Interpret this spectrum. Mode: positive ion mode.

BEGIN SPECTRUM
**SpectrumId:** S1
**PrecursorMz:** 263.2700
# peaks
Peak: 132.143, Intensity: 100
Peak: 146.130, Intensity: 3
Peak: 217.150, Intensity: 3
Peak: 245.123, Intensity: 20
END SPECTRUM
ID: Ion formula probably C14H35N2O2+. A better scan would help confirm this. Much of the strong signal is not assigned to this ion. Retention time: 779 s.

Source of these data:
Source: Homo sapiens
MS platform: LTQ Velos ETD
Study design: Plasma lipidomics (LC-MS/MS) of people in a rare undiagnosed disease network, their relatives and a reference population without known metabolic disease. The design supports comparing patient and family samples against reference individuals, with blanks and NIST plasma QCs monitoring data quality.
Method: LC-MS/MS lipidomics positive mode
Clinical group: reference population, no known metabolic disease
Material: blood plasma
Dataset: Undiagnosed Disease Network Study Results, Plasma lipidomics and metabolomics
